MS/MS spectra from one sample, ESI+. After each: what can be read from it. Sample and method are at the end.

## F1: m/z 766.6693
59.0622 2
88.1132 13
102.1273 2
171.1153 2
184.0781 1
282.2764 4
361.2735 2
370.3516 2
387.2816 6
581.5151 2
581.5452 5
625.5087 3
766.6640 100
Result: Fragments with one fitting formula: 102.1273 C6H16N+, 88.1132 C5H14N+. It comes off at 521 s.

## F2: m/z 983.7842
59.0631 10
88.1134 38 C5H14N+
355.0797 5
603.5439 5
643.4731 6
771.6437 11 C51H83N2O3+
797.6644 16 C51H89O6+
873.6951 10 C57H93O6+
874.6907 7 C56H92NO6+
898.6948 100 C58H92NO6+
901.7288 9 C59H97O6+
915.6447 15
923.6522 38
923.6891 50
923.7335 7
923.7729 8
924.6332 12
925.7234 48 C61H97O6+
939.6567 7
939.6933 11
966.7221 7
966.8148 9
Result: Tentative composition C63H103N2O6+. Another ion of the same compound would help confirm this. It comes off at 586 s.

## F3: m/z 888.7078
277.2181 10 C18H29O2+
285.2393 2
313.2747 2
543.4359 3
569.4589 12 C37H61O4+
571.4700 2
575.4985 13
577.5237 29
587.4691 2
589.4830 40 C37H65O5+
591.4966 14 C37H67O5+
595.4743 4
597.4934 5
601.5185 2
603.5242 5
615.4951 55 C39H67O5+
617.5131 3
623.5004 2
643.4692 3
853.7003 6
853.7413 5
871.7359 100
Result: The ion is C57H94NO6+. Likely class: Glycerolipids. It comes off at 565 s.

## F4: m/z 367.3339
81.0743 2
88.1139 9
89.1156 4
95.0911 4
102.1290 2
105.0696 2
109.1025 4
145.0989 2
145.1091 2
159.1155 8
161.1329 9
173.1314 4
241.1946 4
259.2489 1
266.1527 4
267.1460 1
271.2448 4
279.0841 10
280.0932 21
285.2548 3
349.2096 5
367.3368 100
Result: Fragments with one fitting formula: 161.1329 C12H17+, 109.1025 C8H13+, 102.1290 C6H16N+. It comes off at 627 s.

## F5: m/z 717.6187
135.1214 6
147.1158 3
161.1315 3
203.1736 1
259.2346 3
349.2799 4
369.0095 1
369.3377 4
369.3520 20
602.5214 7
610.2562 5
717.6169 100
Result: Tentative composition C49H81O3+. It comes off at 579 s.

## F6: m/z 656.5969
135.1171 2
147.1141 1
149.1350 1
161.1304 3
175.1500 2
243.2137 3
247.2449 2
253.2191 1
257.2251 1
271.2282 4
273.2620 1
281.0112 1
287.2801 1
309.0470 4
313.2942 2
369.3528 100 C27H45+
439.3869 1
591.3810 5
621.4075 1
621.4346 2
639.5728 11 C43H75O3+
656.5970 13 precursor
Result: Ion C43H78NO3+, likely [M+NH4]+ of C43H74O3; structure open. Likely class: Steroids and steroid derivatives. It comes off at 568 s.

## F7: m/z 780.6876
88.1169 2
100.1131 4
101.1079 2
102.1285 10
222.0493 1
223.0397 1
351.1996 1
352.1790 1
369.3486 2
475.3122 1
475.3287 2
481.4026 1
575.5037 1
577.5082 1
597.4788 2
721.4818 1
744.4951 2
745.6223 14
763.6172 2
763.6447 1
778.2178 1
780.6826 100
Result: Fragments with one fitting formula: 102.1285 C6H16N+, 101.1079 C5H13N2+, 100.1131 C6H14N+. It comes off at 524 s.

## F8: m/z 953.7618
549.4796 1
549.4962 2
551.5045 4 C35H67O4+
575.5075 6 C37H67O4+
577.5440 1
578.5071 1
602.5257 1
603.5248 4
604.5240 3
606.5470 2
629.5302 1 C44H69O2+
652.5438 3
653.5460 6
654.5438 2
655.5638 4 C43H75O4+
656.5549 2
846.5352 1
871.6996 1 C61H91O3+
893.6247 1
936.7648 2
936.8007 4
953.7578 100 precursor
Result: Tentative composition C63H101O6+. It comes off at 619 s.

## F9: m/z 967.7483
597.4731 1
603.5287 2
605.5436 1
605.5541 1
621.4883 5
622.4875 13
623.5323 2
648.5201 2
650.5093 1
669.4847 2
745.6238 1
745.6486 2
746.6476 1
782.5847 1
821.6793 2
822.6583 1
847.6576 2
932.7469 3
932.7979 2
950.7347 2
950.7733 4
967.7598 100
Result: Tentative composition C55H104N2O9P+. It comes off at 583 s.

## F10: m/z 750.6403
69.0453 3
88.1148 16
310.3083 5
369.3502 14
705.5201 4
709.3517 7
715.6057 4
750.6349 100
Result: Losses from the precursor: H2O + NH3 to 715.6057. Fragments with one fitting formula: 69.0453 C3H5N2+. It comes off at 523 s.

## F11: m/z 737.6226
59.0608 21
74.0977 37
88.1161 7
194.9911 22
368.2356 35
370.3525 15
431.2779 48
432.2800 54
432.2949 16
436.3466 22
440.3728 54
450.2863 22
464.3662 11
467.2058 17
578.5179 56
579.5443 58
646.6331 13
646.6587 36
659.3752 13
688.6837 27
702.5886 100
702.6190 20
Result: Losses from the precursor: H2O + NH3 to 702.5886. Fragments with one fitting formula: 74.0977 C4H12N+, 59.0608 C2H7N2+. It comes off at 541 s.

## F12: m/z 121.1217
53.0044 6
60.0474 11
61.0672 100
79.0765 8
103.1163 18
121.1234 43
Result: Tentative composition C6H17O2+. Much of the strong signal is not assigned to this ion. It comes off at 510 s.

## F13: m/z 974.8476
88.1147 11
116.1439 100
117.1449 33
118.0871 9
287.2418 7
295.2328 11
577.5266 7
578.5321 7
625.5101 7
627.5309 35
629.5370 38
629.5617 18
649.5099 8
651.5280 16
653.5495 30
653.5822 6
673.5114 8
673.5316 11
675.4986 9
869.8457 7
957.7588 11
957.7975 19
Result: Fragments with one fitting formula: 118.0871 C5H12NO2+, 116.1439 C7H18N+. It comes off at 621 s.

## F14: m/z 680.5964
133.1028 2
147.1182 3
161.1306 3
175.1506 3
217.1911 2
243.2113 3
257.2219 2
259.2473 2
273.2644 1
287.2726 1
295.2285 4
369.3522 100 C27H45+
495.2661 6
551.3419 18
607.3923 14
607.4131 2
663.4561 43
663.5406 2
663.5815 18
680.6016 3 precursor
Result: Tentatively CCCc1oc(CCCCCCCCC(=O)OC2CCC3(C)C(=CCC4C3CCC3(C)C(C(C)CCCC(C)C)CCC43)C2)c(C)c1C or a related isomer (C45H74O3, [M+NH4]+). Likely class: Steroids and steroid derivatives. A better scan would help confirm this. It comes off at 599 s.
Candidates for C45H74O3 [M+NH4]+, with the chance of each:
- CCCCCc1oc(CCCCCCC(=O)OC2CCC3(C)C(=CCC4C3CCC3(C)C(C(C)CCCC(C)C)CCC43)C2)c(C)c1C: 12%
- CCCc1oc(CCCCCCCCC(=O)OC2CCC3(C)C(=CCC4C3CCC3(C)C(C(C)CCCC(C)C)CCC43)C2)c(C)c1C: 9%
- other: 79%

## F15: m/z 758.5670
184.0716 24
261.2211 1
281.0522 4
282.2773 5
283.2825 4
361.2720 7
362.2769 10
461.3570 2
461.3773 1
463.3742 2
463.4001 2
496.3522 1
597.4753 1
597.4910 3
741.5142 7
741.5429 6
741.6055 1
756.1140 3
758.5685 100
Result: Tentative composition C42H81NO8P+. It comes off at 520 s.

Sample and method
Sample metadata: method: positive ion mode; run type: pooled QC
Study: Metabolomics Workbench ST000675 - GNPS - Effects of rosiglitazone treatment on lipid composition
